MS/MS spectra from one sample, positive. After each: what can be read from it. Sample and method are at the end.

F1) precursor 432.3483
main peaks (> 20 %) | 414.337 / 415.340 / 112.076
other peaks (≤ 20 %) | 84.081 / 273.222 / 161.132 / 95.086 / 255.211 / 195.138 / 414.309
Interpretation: Tentatively CC1CNC2C(C)C3C(CC4C5CCC6CC(O)CCC6(C)C5CCC43C)OC2(O)C1 or a related isomer (C27H45NO3, [M+H]+). Estimated probability 0.51. Retention 3.6 min.
Peak formulas, by exact mass: 84.081 C5H10N+ | 95.086 C7H11+ | 112.076 C6H10NO+ | 161.132 C12H17+ | 195.138 C12H19O2+ | 255.211 C19H27+ | 273.222 C19H29O+ | 414.337 C27H44NO2+
Candidates for C27H45NO3 [M+H]+, with the chance of each: CC1CNC2C(C)C3C(CC4C5CCC6CC(O)CCC6(C)C5CCC43C)OC2(O)C1 0.35 | CC1CNC2(CC1O)OC1CC3C4CCC5CC(O)CCC5(C)C4CCC3(C)C1C2C 0.06 | Peimine, CC1CCC2N(C1)CC1C3CC4C(CC(O)C5CC(O)CCC54C)C3CCC1C2(C)O 0.03 | not listed 0.56

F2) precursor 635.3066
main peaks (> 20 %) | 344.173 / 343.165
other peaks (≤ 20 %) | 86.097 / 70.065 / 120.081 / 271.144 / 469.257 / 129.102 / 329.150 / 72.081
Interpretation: Ion formula probably C34H43N4O8+. Estimated probability 0.53. Retention 3.1 min.
Peak formulas, by exact mass: 70.065 C4H8N+ | 86.097 C5H12N+ | 120.081 C8H10N+ | 271.144 C16H19N2O2+ | 343.165 C19H23N2O4+ | 344.173 C19H24N2O4+•

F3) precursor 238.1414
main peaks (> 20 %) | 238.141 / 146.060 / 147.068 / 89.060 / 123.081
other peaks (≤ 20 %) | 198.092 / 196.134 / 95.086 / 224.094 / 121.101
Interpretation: The ion is C11H21NNaO3+. Another ion of the same compound would help confirm this. Retention 3.3 min.

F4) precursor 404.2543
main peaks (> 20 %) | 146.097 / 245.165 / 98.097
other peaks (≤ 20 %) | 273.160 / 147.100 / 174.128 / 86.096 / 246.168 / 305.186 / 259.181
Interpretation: Formula candidates: C22H34N3O4+ 0.72. If right, neutral C22H33N3O4, [M+H]+. Under C22H34N3O4+: assigned ions: 305.186 C17H25N2O3+, 273.160 C16H21N2O2+, 259.181 C16H23N2O+, 245.165 C15H21N2O+, 174.128 C12H16N+, 146.097 C10H12N+, 98.097 C6H12N+, 86.096 C5H12N+. Retention 3.5 min.

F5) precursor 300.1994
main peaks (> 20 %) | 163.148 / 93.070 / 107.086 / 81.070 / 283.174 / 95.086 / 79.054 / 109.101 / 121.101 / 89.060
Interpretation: Ion formula probably C16H30NO2S+. Estimated probability 0.78. Retention 4.1 min.
Peak formulas, by exact mass: 79.054 C6H7+ | 81.070 C6H9+ | 93.070 C7H9+ | 95.086 C7H11+ | 107.086 C8H11+ | 109.101 C8H13+ | 121.101 C9H13+ | 163.148 C12H19+ | 283.174 C16H27O2S+

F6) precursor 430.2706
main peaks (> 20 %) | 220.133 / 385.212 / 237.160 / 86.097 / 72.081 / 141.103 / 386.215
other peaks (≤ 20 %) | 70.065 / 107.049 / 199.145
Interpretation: Losses from the precursor: C2H7N to 385.212. Low-mass fragments fit 141.103 C7H13N2O+, 107.049 C7H7O+, 86.097 C5H12N+, 72.081 C4H10N+, 70.065 C4H8N+. Formula candidates: C24H36N3O4+ 0.50. Retention 3.1 min.

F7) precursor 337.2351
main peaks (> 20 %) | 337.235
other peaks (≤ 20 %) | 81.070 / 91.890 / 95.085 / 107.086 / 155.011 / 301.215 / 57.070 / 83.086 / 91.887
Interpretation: C18H34NaO4+; most likely C18H34O4 as [M+Na]+. No structure assigned. Another ion of the same compound would help confirm this. Estimated probability 0.76. Retention 4.4 min.
Peak formulas, by exact mass: 57.070 C4H9+ | 81.070 C6H9+ | 83.086 C6H11+ | 95.085 C7H11+ | 107.086 C8H11+ | 337.235 C18H34NaO4+ (precursor)

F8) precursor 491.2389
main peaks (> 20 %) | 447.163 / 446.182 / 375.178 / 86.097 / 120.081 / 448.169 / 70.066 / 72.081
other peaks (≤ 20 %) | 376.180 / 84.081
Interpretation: Losses from the precursor: C2H7N to 446.182. Low-mass fragments fit 120.081 C8H10N+, 86.097 C5H12N+, 84.081 C5H10N+, 72.081 C4H10N+, 70.066 C4H8N+. Retention 3.3 min.

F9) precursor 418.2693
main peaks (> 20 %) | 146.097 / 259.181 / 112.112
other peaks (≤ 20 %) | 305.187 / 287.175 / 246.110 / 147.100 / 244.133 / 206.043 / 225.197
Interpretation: Ion formula probably C23H36N3O4+. Estimated probability 0.64. Retention 3.7 min.
Peak formulas, by exact mass: 112.112 C7H14N+ | 146.097 C10H12N+ | 225.197 C13H25N2O+ | 244.133 C15H18NO2+ | 259.181 C16H23N2O+ | 287.175 C17H23N2O2+ | 305.187 C17H25N2O3+

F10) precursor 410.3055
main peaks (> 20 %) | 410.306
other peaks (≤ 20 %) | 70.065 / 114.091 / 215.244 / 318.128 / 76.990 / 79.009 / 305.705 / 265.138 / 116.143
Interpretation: Ion formula probably C27H40NO2+. Retention 4.2 min.

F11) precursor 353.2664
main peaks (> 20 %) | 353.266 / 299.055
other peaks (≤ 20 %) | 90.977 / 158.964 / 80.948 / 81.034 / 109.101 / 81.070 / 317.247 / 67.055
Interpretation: Low-mass fragments fit 109.101 C8H13+, 81.070 C6H9+, 81.034 C5H5O+, 67.055 C5H7+. Retention 4.5 min.

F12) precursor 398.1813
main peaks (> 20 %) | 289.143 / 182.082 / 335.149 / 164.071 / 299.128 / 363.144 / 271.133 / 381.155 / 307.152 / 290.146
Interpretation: The ion is C19H28NO8+. Estimated probability 1.00. Retention 3.3 min.
Peak formulas, by exact mass: 164.071 C9H10NO2+ | 182.082 C9H12NO3+ | 271.133 C17H19O3+ | 299.128 C18H19O4+ | 335.149 C18H23O6+ | 363.144 C19H23O7+ | 381.155 C19H25O8+

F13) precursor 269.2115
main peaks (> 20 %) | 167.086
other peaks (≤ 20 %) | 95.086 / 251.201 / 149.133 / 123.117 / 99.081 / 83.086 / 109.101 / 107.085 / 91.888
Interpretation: Ion formula probably C16H29O3+. Much of the strong signal is not assigned to this ion. Retention 4.3 min.

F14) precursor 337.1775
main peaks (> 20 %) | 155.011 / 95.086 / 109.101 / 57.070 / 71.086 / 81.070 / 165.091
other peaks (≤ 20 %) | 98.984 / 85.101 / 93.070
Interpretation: Low-mass fragments fit 109.101 C8H13+, 95.086 C7H11+, 93.070 C7H9+, 85.101 C6H13+, 81.070 C6H9+, 71.086 C5H11+, 57.070 C4H9+. Formula candidates: C15H30O6P+ 0.36; C20H26NaO3+ 0.15. Retention 4.3 min.

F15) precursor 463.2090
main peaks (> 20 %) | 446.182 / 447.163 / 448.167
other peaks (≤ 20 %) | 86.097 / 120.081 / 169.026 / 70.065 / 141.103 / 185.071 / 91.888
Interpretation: C24H27N6O4+; most likely C24H23N5O4 as [M+NH4]+. No structure assigned. Estimated probability 0.74. Retention 3.3 min.
Peak formulas, by exact mass: 70.065 C4H8N+ | 86.097 C5H12N+ | 120.081 C8H10N+ | 141.103 C7H13N2O+ | 185.071 C11H9N2O+ | 446.182 C24H24N5O4+
Candidates for C24H23N5O4 [M+NH4]+, with the chance of each: O-Demethyl apixaban, NC(=O)c1nn(-c2ccc(O)cc2)c2c1CCN(c1ccc(N3CCCCC3=O)cc1)C2=O 0.43 | COc1ccc(-n2nc(C(N)=O)c3c2C(=O)N(c2ccc(N4CCCC4=O)cc2)CC3)cc1 0.03 | not listed 0.54

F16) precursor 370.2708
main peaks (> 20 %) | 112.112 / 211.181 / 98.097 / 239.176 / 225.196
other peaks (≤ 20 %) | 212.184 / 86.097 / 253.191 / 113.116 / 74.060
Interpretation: C19H36N3O4+; most likely C19H35N3O4 as [M+H]+. No structure assigned. Estimated probability 0.74. Retention 3.5 min.
Peak formulas, by exact mass: 74.060 C3H8NO+ | 86.097 C5H12N+ | 98.097 C6H12N+ | 112.112 C7H14N+ | 211.181 C12H23N2O+ | 225.196 C13H25N2O+ | 239.176 C13H23N2O2+ | 253.191 C14H25N2O2+

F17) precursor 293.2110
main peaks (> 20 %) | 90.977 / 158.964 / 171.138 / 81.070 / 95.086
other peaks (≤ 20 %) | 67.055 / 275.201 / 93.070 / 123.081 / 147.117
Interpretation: The ion is C18H29O3+. Estimated probability 1.00. Retention 4.3 min.
Peak formulas, by exact mass: 67.055 C5H7+ | 81.070 C6H9+ | 93.070 C7H9+ | 95.086 C7H11+ | 123.081 C8H11O+ | 147.117 C11H15+ | 171.138 C10H19O2+ | 275.201 C18H27O2+

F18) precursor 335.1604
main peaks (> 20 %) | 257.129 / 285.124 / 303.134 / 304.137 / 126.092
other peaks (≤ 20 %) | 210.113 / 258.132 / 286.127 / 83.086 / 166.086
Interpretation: C17H23N2O5+; most likely C17H22N2O5 as [M+H]+. No structure assigned. Estimated probability 0.89. Retention 3.3 min.
Peak formulas, by exact mass: 83.086 C6H11+ | 126.092 C7H12NO+ | 166.086 C9H12NO2+ | 210.113 C11H16NO3+ | 257.129 C15H17N2O2+ | 285.124 C16H17N2O3+ | 303.134 C16H19N2O4+

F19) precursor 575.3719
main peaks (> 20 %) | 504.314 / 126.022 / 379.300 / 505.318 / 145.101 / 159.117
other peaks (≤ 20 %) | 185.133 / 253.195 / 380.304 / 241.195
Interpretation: Tentatively CC(CCCC(C)C1CCC2C3C(O)CC4CC(O)CCC4(C)C3CC(O)C12C)C(=O)NCCS(=O)(=O)O or a related isomer (C29H51NO7S, [M+NH4]+). Estimated probability 0.52. Retention 4.2 min.
Peak formulas, by exact mass: 126.022 C2H8NO3S+ | 145.101 C11H13+ | 159.117 C12H15+ | 185.133 C14H17+ | 241.195 C18H25+ | 253.195 C19H25+ | 504.314 C29H46NO4S+
Candidates for C29H51NO7S [M+NH4]+, with the chance of each: CC(CCCC(C)C1CCC2C3C(O)CC4CC(O)CCC4(C)C3CC(O)C12C)C(=O)NCCS(=O)(=O)O 0.25 | not listed 0.75

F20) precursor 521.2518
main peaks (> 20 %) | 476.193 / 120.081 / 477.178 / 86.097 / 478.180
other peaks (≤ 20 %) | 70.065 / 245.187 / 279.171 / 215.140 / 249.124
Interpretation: Low-mass fragments fit 120.081 C8H10N+, 86.097 C5H12N+, 70.065 C4H8N+. Retention 3.2 min.

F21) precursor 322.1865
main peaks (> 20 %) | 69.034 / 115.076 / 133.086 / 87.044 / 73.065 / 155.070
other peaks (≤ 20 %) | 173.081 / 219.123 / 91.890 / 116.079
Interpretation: Tentatively CCOC(=O)CC(C)OC(=O)CC(C)OC(=O)CC(C)O (C14H24O7, [M+NH4]+). Estimated probability 0.51. Retention 3.7 min.
Peak formulas, by exact mass: 69.034 C4H5O+ | 73.065 C4H9O+ | 87.044 C4H7O2+ | 115.076 C6H11O2+ | 133.086 C6H13O3+ | 155.070 C8H11O3+ | 173.081 C8H13O4+ | 219.123 C10H19O5+
Candidates for C14H24O7 [M+NH4]+, with the chance of each: CCOC(=O)CC(C)OC(=O)CC(C)OC(=O)CC(C)O 0.51 | not listed 0.49

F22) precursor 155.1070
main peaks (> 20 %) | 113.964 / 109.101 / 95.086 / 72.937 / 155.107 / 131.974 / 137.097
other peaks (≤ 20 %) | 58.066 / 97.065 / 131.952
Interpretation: Losses from the precursor: H2O to 137.097, CH2O2 to 109.101, C2H4O2 to 95.086. Low-mass fragments fit 137.097 C9H13O+, 109.101 C8H13+, 97.065 C6H9O+, 95.086 C7H11+. Retention 3.5 min.

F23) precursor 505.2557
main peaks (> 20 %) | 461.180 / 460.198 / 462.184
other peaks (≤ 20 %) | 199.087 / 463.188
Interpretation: Ion formula probably C27H33N6O4+. Much of the strong signal is not assigned to this ion. Retention 3.7 min.

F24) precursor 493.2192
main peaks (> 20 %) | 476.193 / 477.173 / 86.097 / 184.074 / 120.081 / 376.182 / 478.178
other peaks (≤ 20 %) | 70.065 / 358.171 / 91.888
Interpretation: Losses from the precursor: NH3 to 476.193. Low-mass fragments fit 120.081 C8H10N+, 86.097 C5H12N+, 70.065 C4H8N+. Retention 3.2 min.

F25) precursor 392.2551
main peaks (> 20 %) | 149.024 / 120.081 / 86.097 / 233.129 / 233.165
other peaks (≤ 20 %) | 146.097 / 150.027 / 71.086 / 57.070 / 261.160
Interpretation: C21H34N3O4+; most likely C21H33N3O4 as [M+H]+. No structure assigned. Class: Polypeptides. Estimated probability 0.96. Retention 3.1 min.
Peak formulas, by exact mass: 57.070 C4H9+ | 71.086 C5H11+ | 86.097 C5H12N+ | 120.081 C8H10N+ | 146.097 C10H12N+ | 149.024 C8H5O3+ | 233.129 C13H17N2O2+ | 233.165 C14H21N2O+ | 261.160 C15H21N2O2+
Candidates for C21H33N3O4 [M+H]+, with the chance of each: Phe-Leu-Ile, CCC(C)C(NC(=O)C(CC(C)C)NC(=O)C(N)Cc1ccccc1)C(=O)O 0.04 | Phe-Ile-Leu, CCC(C)C(NC(=O)C(N)Cc1ccccc1)C(=O)NC(CC(C)C)C(=O)O 0.04 | Ile-Phe-Ile, CCC(C)C(N)C(=O)NC(Cc1ccccc1)C(=O)NC(C(=O)O)C(C)CC 0.04 | Leu-Phe-Leu, CC(C)CC(N)C(=O)NC(Cc1ccccc1)C(=O)NC(CC(C)C)C(=O)O 0.04 | not listed 0.84

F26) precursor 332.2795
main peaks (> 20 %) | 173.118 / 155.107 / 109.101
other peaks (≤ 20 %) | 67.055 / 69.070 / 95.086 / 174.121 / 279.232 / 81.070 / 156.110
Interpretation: C18H38NO4+; most likely C18H34O4 as [M+NH4]+. No structure assigned. Estimated probability 0.86. Retention 4.5 min.
Peak formulas, by exact mass: 67.055 C5H7+ | 69.070 C5H9+ | 81.070 C6H9+ | 95.086 C7H11+ | 109.101 C8H13+ | 155.107 C9H15O2+ | 173.118 C9H17O3+ | 279.232 C18H31O2+

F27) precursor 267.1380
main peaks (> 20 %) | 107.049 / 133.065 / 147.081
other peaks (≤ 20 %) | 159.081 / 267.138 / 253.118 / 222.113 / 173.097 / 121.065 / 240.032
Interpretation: C18H19O2+; most likely C18H18O2 as [M+H]+. No structure assigned. Estimated probability 0.76. Retention 3.4 min.
Peak formulas, by exact mass: 107.049 C7H7O+ | 121.065 C8H9O+ | 133.065 C9H9O+ | 147.081 C10H11O+ | 159.081 C11H11O+ | 173.097 C12H13O+ | 267.138 C18H19O2+ (precursor)
Candidates for C18H18O2 [M+H]+, with the chance of each: 4b,5,6,10b,11,12-hexahydrochrysene-2,8-diol, Oc1ccc2c(c1)CCC1c3ccc(O)cc3CCC21 0.08 | Oc1ccc2c(c1)CCC1(C2)Cc2ccc(O)cc2C1 0.05 | Oc1ccc2c(c1)CC1(CC2)Cc2ccc(O)cc2C1 0.04 | not listed 0.83

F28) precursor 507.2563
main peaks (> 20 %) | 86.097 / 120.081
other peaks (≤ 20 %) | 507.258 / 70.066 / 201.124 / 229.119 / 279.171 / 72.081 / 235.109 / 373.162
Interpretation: Low-mass fragments fit 120.081 C8H10N+, 86.097 C5H12N+, 72.081 C4H10N+, 70.066 C4H8N+. Retention 3.1 min.

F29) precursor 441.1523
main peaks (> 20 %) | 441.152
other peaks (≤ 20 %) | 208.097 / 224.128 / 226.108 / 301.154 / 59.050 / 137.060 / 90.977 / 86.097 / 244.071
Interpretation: Low-mass fragments fit 137.060 C8H9O2+, 86.097 C5H12N+, 59.050 C3H7O+. Retention 3.8 min.

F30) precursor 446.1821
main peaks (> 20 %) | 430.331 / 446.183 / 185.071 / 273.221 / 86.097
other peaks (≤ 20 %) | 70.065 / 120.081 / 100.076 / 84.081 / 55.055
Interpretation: Ion formula probably C24H24N5O4+. Another ion of the same compound would help confirm this. Retention 3.3 min.

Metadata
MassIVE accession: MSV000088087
